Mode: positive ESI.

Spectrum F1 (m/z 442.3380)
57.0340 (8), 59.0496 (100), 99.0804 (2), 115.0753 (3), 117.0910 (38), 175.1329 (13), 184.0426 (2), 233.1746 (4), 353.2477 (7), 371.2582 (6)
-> [M+NH4]+ of C21H44O8, probably PPG (7), CC(O)COC(C)COC(C)COC(C)COC(C)COC(C)COC(C)CO. Likely class: Organooxygen compounds. RT 4.2 min.
Peak formulas, by exact mass: 57.0340 C3H5O+; 59.0496 C3H7O+; 117.0910 C6H13O2+; 175.1329 C9H19O3+
Chance of each structure for C21H44O8 [M+NH4]+: 86% PPG (7), CC(O)COC(C)COC(C)COC(C)COC(C)COC(C)COC(C)CO; 3% CC(O)COCC(C)OCC(C)OCC(C)OCC(C)OCC(C)OCC(C)O; 11% other

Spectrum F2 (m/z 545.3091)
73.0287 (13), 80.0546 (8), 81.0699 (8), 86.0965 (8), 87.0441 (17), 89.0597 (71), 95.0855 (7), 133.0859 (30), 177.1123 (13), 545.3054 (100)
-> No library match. Formula: undetermined. Small ions: 95.0855 C7H11+, 89.0597 C4H9O2+, 87.0441 C4H7O2+, 86.0965 C5H12N+, 81.0699 C6H9+, 73.0287 C3H5O2+. RT 4.2 min.

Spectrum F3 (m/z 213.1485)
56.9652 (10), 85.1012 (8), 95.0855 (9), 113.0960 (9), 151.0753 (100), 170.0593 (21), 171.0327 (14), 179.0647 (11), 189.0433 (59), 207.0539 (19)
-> The ion is C12H21O3+. Some main peaks are unassigned, so the spectrum may be mixed. RT 4.2 min.

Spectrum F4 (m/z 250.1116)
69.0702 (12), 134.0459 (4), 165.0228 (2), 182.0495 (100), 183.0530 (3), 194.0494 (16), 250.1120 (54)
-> Tentatively N-(3-methylbut-2-enyl)-2-methylsulfanyl-7H-purin-6-amine, CSc1nc(NCC=C(C)C)c2[nH]cnc2n1 (C11H15N5S, [M+H]+). RT 4.3 min.
Peak formulas, by exact mass: 69.0702 C5H9+ (C6H7N5S lost); 182.0495 C6H8N5S+ (C5H8 lost); 194.0494 C7H8N5S+ (C4H8 lost); 250.1120 C11H16N5S+ precursor
Chance of each structure for C11H15N5S [M+H]+: 62% N-(3-methylbut-2-enyl)-2-methylsulfanyl-7H-purin-6-amine, CSc1nc(NCC=C(C)C)c2[nH]cnc2n1; 38% other

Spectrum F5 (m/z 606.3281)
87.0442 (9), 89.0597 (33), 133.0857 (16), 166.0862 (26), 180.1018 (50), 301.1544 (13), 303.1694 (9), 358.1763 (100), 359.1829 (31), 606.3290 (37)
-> Ion formula probably C33H44N5O6+. Another ion of the same compound would help confirm this. RT 4.2 min.
Peak formulas, by exact mass: 87.0442 C4H7O2+; 166.0862 C9H12NO2+; 180.1018 C10H14NO2+; 301.1544 C17H21N2O3+; 303.1694 C17H23N2O3+; 358.1763 C19H24N3O4+; 359.1829 C19H25N3O4+•; 606.3290 C33H44N5O6+ precursor

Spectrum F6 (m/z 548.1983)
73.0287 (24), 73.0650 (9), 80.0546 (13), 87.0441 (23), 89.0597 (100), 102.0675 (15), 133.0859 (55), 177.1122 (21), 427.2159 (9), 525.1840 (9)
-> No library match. Formula: undetermined. Small ions: 89.0597 C4H9O2+, 87.0441 C4H7O2+, 73.0650 C4H9O+, 73.0287 C3H5O2+. RT 4.2 min.

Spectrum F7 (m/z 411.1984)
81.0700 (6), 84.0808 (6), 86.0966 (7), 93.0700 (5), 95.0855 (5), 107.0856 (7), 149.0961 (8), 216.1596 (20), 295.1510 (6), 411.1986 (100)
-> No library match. Ranked ion formulas (unconfirmed): C17H35N2O5S2+ (score 0.23, explains 91%). Small ions: 149.0961 C10H13O+, 107.0856 C8H11+, 95.0855 C7H11+, 93.0700 C7H9+, 86.0966 C5H12N+, 84.0808 C5H10N+, 81.0700 C6H9+. RT 4.2 min.

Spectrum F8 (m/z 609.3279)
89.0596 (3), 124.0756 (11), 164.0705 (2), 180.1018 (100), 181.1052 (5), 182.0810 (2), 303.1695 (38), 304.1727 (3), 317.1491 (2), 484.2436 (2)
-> Ion formula probably C33H45N4O7+. RT 4.1 min.
Peak formulas, by exact mass: 124.0756 C7H10NO+; 180.1018 C10H14NO2+; 303.1695 C17H23N2O3+

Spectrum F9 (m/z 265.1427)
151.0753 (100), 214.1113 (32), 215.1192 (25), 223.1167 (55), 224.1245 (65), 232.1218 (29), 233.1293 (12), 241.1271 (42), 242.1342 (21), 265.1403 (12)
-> Ion C15H21O4+, likely [M+H]+ of C15H20O4; structure open. Some main peaks are unassigned, so the spectrum may be mixed. RT 4.2 min.

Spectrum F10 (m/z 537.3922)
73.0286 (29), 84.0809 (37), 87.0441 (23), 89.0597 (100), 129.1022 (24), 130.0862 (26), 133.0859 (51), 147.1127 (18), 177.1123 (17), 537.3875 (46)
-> Ion formula probably C30H53N2O6+. A better scan would help confirm this. RT 4.2 min.
Peak formulas, by exact mass: 73.0286 C3H5O2+; 84.0809 C5H10N+; 87.0441 C4H7O2+; 129.1022 C6H13N2O+; 130.0862 C6H12NO2+; 147.1127 C6H15N2O2+; 537.3875 C30H53N2O6+ precursor

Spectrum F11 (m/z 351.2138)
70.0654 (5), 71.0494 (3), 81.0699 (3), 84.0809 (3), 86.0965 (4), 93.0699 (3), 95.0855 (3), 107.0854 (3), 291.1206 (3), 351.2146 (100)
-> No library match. Formula: undetermined. Small ions: 107.0854 C8H11+, 95.0855 C7H11+, 93.0699 C7H9+, 86.0965 C5H12N+, 84.0809 C5H10N+, 81.0699 C6H9+, 71.0494 C4H7O+, 70.0654 C4H8N+. RT 4.2 min.

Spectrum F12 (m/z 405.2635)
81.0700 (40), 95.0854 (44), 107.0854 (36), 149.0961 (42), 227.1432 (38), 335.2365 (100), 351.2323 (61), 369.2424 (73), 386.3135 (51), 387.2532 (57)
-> The ion is C24H37O5+. Likely class: Steroids and steroid derivatives. RT 4.2 min.
Peak formulas, by exact mass: 81.0700 C6H9+; 95.0854 C7H11+; 107.0854 C8H11+; 149.0961 C10H13O+; 227.1432 C16H19O+ (C8H18O4 lost); 351.2323 C24H31O2+ (3 H2O lost); 369.2424 C24H33O3+ (2 H2O lost); 387.2532 C24H35O4+ (H2O lost)
Chance of each structure: 5% 12alpha-hydroxy-3,7-diketocholanic acid, CC(CCC(=O)O)C1CCC2C3C(=O)CC4CC(=O)CCC4(C)C3CC(O)C12C as [M+H]+; 4% 2beta,3beta-Dihydroxy-6-oxo-5alpha-chol-7-en-24-oic acid, CC(CCC(=O)O)C1CCC2C3=CC(=O)C4CC(O)C(O)CC4(C)C3CCC21C as [M+H]+; 4% 6,7-diketolithocholic acid, CC(CCC(=O)O)C1CCC2C3C(=O)C(=O)C4CC(O)CCC4(C)C3CCC12C as [M+H]+; 3% 3alpha-Hydroxy-1,7-dioxo-5beta-cholan-24-oic Acid, CC(CCC(=O)O)C1CCC2C3C(=O)CC4CC(O)CC(=O)C4(C)C3CCC12C as [M+H]+; 3% CC(CCC(=O)O)C1CCC2C3C(O)CC4CC(O)CCC4(C)C3C(=O)C(O)C12C as [M+H-H2O]+; 81% other

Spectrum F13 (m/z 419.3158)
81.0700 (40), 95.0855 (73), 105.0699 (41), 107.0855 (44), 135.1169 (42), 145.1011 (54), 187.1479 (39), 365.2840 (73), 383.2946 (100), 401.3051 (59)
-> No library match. Formula: undetermined. Losses from the precursor: H2O to 401.3051, 2 H2O to 383.2946, 3 H2O to 365.2840. Small ions: 145.1011 C11H13+, 135.1169 C10H15+, 107.0855 C8H11+, 105.0699 C8H9+, 95.0855 C7H11+, 81.0700 C6H9+. RT 4.2 min.

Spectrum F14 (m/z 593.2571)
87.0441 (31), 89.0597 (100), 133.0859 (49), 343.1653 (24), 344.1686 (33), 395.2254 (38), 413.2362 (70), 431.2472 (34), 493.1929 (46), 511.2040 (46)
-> Ion formula probably C25H46KO13+. Another ion of the same compound would help confirm this. RT 4.2 min.
Peak formulas, by exact mass: 87.0441 C4H7O2+; 89.0597 C4H9O2+; 413.2362 C18H37O10+ (C7H9KO3 lost); 431.2472 C18H39O11+ (C7H7KO2 lost)

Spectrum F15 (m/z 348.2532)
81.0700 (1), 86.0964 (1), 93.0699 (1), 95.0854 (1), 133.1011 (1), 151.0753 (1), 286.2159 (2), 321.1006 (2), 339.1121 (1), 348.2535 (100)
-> Ion formula probably C21H34NO3+. RT 4.2 min.
Peak formulas, by exact mass: 81.0700 C6H9+; 86.0964 C5H12N+; 93.0699 C7H9+; 95.0854 C7H11+; 151.0753 C9H11O2+ (C12H23NO lost); 286.2159 C19H28NO+ (C2H6O2 lost); 348.2535 C21H34NO3+ precursor

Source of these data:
Organism: Homo sapiens
Acquired on: Q Exactive
Study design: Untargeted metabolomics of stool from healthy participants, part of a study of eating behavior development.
Sample metadata: material: stool; method: C18 RP-UHPLC, Q Exactive, positive mode; extract: ethanol-water (9:1); clinical group: healthy
Project: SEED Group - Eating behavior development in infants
Tags: Metabolomics
